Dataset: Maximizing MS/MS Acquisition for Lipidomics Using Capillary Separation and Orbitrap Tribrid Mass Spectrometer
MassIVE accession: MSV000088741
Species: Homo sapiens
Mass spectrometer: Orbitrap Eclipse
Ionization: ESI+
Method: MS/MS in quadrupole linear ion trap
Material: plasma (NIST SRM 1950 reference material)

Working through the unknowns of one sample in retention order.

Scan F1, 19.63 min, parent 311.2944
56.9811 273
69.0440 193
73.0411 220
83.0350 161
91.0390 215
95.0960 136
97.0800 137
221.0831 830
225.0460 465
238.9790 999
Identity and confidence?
Tentative composition C20H39O2+. Some main peaks are unassigned, so the spectrum may be mixed.

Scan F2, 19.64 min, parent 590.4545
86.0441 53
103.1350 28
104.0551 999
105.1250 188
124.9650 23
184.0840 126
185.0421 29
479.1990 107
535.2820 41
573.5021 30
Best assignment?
Tentative composition C32H65NO6P+. A better scan would help confirm this. Some main peaks are unassigned, so the spectrum may be mixed.

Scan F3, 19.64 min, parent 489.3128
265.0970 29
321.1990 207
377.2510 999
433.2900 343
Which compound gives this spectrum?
The ion is C29H46O4P+. A better scan would help confirm this.

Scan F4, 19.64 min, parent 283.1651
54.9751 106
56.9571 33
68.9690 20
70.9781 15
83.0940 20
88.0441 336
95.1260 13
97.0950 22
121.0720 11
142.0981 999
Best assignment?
Tentative composition C14H23N2O4+. A better scan would help confirm this.
Chance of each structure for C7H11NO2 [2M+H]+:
  Arecaidine, CN1CCC=C(C(=O)O)C1: 0.21
  6-methyl-2,3,4,5-tetrahydropyridine-2-carboxylic acid, CC1=NC(C(=O)O)CCC1: 0.10
  1,1-dimethyl-2,3-dihydropyrrol-1-ium-4-carboxylate, C[N+]1(C)C=C(C(=O)[O-])CC1: 0.05
  1-methyl-5-methylidenepyrrolidine-2-carboxylic acid, C=C1CCC(C(=O)O)N1C: 0.03
  something else: 0.61

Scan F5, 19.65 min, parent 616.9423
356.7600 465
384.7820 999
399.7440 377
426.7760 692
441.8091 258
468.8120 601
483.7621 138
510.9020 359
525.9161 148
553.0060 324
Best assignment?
Reads as inorganic or metal-containing ion.

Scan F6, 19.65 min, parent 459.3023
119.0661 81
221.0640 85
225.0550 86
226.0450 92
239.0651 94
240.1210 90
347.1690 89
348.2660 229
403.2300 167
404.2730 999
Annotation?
Tentative composition C28H44O3P+. A better scan would help confirm this.

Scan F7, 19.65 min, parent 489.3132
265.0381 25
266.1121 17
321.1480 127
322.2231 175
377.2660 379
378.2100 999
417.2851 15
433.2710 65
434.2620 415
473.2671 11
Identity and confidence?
The ion is C29H46O4P+. A better scan would help confirm this. Some main peaks are unassigned, so the spectrum may be mixed.

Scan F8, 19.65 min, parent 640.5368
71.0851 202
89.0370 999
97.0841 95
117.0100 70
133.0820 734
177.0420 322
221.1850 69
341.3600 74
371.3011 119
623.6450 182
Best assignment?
Tentative composition C34H74NO9+. A better scan would help confirm this. Some main peaks are unassigned, so the spectrum may be mixed.
